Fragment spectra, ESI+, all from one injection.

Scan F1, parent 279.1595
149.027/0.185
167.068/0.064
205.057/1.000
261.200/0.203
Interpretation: Composition C16H23O4+; not identified further. A better scan would help confirm this. Much of the strong signal is not assigned to this ion. Retention time: 13.7 min.

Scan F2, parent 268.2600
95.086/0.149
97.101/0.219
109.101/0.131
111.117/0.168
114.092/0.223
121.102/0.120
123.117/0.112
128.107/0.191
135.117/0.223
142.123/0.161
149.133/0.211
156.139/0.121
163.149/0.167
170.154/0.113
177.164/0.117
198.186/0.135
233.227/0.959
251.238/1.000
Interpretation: Not annotated. Retention time: 13.8 min.

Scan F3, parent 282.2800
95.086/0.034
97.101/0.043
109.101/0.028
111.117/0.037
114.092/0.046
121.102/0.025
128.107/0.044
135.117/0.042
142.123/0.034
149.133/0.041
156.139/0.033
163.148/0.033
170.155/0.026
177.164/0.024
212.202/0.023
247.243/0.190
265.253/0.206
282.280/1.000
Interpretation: Tentatively the lipid FA 18:1 amide (C18H35NO, [M+H]+). Confidence 0.55. Retention time: 13.8 min.

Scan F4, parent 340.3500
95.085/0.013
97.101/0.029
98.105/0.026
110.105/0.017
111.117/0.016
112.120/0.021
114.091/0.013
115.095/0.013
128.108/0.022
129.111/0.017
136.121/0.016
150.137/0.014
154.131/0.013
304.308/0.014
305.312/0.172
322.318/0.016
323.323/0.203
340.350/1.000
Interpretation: Mass differences fit H2O + NH3 to 305.312. Low-mass fragments fit 128.108 C7H14NO+, 114.091 C6H12NO+, 111.117 C8H15+, 97.101 C7H13+, 95.085 C7H11+. Retention time: 13.8 min.

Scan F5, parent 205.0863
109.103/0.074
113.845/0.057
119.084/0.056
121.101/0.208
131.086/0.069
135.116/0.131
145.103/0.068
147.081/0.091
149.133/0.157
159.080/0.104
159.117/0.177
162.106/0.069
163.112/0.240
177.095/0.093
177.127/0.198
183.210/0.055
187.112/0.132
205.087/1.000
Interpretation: Composition C12H13O3+; not identified further. A better scan would help confirm this. Retention time: 13.9 min.

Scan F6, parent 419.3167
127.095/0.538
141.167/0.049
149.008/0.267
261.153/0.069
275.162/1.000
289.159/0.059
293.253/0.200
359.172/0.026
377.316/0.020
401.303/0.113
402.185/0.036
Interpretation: Best ion formula, uncertain: C26H43O4+. A better scan would help confirm this. Retention time: 14.0 min.

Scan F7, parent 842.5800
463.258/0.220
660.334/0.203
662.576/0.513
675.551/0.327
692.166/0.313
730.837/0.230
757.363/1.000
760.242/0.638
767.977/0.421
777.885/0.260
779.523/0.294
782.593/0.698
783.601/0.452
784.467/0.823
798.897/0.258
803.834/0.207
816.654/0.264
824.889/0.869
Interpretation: Best ion formula, uncertain: C50H76N5O6+. Another ion of the same compound would help confirm this. Retention time: 14.1 min.

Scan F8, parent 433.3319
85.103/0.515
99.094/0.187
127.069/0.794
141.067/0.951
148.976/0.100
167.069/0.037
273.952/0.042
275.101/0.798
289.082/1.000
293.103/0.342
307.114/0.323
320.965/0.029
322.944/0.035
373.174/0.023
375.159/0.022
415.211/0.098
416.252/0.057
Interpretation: Composition C27H45O4+; not identified further. A better scan would help confirm this. Much of the strong signal is not assigned to this ion. Retention time: 14.1 min.

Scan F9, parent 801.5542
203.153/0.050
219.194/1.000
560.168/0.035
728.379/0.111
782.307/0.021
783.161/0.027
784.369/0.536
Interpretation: Best ion formula, uncertain: C48H73N4O6+. A better scan would help confirm this. Retention time: 14.2 min.

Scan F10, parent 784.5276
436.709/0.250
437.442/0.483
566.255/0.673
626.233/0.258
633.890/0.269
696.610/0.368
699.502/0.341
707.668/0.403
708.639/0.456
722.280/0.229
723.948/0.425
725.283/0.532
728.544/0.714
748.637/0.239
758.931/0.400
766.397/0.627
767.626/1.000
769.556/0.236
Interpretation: Best ion formula, uncertain: C48H70N3O6+. Another ion of the same compound would help confirm this. Much of the strong signal is not assigned to this ion. Retention time: 14.2 min.

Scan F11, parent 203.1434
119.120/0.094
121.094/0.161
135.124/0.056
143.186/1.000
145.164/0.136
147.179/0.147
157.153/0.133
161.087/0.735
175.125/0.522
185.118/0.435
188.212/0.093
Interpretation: Best ion formula, uncertain: C14H19O+. A better scan would help confirm this. Retention time: 14.2 min.

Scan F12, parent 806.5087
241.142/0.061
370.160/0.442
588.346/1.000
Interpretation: Ion C48H69N3NaO6+, likely [M+Na]+ of C48H69N3O6; structure open. Likely class: Benzene and substituted derivatives. A better scan would help confirm this. Confidence 0.75. Retention time: 14.4 min.
Structure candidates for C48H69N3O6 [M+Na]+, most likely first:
  Irganox 3114, CC(C)(C)c1cc(Cn2c(=O)n(Cc3cc(C(C)(C)C)c(O)c(C(C)(C)C)c3)c(=O)n(Cc3cc(C(C)(C)C)c(O)c(C(C)(C)C)c3)c2=O)cc(C(C)(C)C)c1O: 0.30
  none of these: 0.70

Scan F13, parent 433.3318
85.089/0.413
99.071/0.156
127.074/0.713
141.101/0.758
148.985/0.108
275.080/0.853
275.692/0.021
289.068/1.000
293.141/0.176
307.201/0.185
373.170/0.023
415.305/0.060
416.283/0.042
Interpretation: Best ion formula, uncertain: C27H45O4+. A better scan would help confirm this. Much of the strong signal is not assigned to this ion. Retention time: 14.5 min.

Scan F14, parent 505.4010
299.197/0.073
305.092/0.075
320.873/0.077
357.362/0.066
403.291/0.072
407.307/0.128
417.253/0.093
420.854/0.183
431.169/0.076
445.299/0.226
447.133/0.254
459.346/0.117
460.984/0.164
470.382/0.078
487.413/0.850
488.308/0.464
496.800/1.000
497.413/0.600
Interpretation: Best ion formula, uncertain: C30H53N2O4+. A better scan would help confirm this. Much of the strong signal is not assigned to this ion. Retention time: 14.7 min.

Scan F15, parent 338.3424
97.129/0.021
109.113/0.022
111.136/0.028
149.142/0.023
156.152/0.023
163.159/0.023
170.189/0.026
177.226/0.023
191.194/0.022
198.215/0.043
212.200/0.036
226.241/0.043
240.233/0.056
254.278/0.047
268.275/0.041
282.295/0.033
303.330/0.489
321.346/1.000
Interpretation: Best ion formula, uncertain: C22H44NO+. A better scan would help confirm this. Much of the strong signal is not assigned to this ion. Retention time: 14.7 min.

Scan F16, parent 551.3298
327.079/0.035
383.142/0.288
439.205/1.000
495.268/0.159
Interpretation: [M+H]+ of C34H47O4P; best candidate, uncertain: bis(2,4-ditert-butylphenyl) phenyl phosphate, CC(C)(C)c1ccc(OP(=O)(Oc2ccccc2)Oc2ccc(C(C)(C)C)cc2C(C)(C)C)c(C(C)(C)C)c1. Likely class: Organic phosphoric acids and derivatives. Confidence 0.55. Retention time: 15.0 min.
Structure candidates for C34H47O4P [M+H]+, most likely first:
  bis(2,4-ditert-butylphenyl) phenyl phosphate, CC(C)(C)c1ccc(OP(=O)(Oc2ccccc2)Oc2ccc(C(C)(C)C)cc2C(C)(C)C)c(C(C)(C)C)c1: 0.55
  none of these: 0.45

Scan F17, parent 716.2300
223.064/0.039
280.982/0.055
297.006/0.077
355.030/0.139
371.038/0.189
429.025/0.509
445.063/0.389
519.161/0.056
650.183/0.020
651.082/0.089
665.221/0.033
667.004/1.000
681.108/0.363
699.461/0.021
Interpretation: Likely siloxane background ion. A better scan would help confirm this. Confidence 0.93. Retention time: 15.1 min.

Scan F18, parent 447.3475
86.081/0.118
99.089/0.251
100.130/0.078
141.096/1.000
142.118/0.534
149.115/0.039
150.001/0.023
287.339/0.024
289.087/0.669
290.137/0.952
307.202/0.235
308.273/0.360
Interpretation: Best ion formula, uncertain: C28H47O4+. Much of the strong signal is not assigned to this ion. Retention time: 15.2 min.

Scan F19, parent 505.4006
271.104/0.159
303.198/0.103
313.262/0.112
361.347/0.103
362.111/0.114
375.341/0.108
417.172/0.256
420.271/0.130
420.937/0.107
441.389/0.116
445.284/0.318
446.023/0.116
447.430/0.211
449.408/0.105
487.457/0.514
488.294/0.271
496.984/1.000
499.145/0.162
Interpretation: Best ion formula, uncertain: C30H53N2O4+. A better scan would help confirm this. Much of the strong signal is not assigned to this ion. Retention time: 15.2 min.

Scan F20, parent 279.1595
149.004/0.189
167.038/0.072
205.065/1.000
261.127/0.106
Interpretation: Composition C16H23O4+; not identified further. A better scan would help confirm this. Much of the strong signal is not assigned to this ion. Retention time: 15.3 min.

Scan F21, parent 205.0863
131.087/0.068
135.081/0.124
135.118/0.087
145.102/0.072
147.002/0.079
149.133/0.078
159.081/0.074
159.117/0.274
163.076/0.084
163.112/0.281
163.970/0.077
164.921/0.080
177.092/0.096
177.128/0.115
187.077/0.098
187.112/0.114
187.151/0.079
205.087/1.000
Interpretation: Best ion formula, uncertain: C12H13O3+. A better scan would help confirm this. Retention time: 15.4 min.

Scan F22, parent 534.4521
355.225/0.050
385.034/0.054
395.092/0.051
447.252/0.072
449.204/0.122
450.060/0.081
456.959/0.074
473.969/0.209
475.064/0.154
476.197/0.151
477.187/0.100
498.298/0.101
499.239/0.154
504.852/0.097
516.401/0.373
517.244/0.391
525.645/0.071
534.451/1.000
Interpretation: Best ion formula, uncertain: C33H60NO4+. A better scan would help confirm this. Much of the strong signal is not assigned to this ion. Retention time: 15.6 min.

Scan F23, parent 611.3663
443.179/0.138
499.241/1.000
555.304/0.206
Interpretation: Best ion formula, uncertain: C40H52O3P+. Confidence 0.66. Retention time: 15.6 min.
Structure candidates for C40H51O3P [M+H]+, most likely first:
  CC(C)(C)c1ccc(OP(Oc2ccc(-c3ccccc3)cc2)Oc2ccc(C(C)(C)C)cc2C(C)(C)C)c(C(C)(C)C)c1 (in silico): 0.10
  none of these: 0.90

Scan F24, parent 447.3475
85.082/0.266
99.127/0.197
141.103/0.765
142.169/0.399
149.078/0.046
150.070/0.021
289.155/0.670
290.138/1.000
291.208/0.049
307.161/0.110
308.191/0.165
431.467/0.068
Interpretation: Best ion formula, uncertain: C28H47O4+. A better scan would help confirm this. Much of the strong signal is not assigned to this ion. Retention time: 15.8 min.

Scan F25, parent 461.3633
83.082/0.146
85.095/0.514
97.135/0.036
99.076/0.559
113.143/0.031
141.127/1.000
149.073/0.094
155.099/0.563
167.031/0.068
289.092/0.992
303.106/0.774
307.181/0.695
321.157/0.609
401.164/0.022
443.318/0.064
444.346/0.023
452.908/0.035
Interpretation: Best ion formula, uncertain: C29H49O4+. Much of the strong signal is not assigned to this ion. Retention time: 15.8 min.

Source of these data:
Acquired on: LTQ Velos ETD
Study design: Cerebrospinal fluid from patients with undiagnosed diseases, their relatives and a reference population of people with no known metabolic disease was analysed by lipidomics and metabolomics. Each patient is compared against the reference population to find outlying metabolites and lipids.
Run type: pooled QC
Method: LC-MS/MS lipidomics, positive mode
Project: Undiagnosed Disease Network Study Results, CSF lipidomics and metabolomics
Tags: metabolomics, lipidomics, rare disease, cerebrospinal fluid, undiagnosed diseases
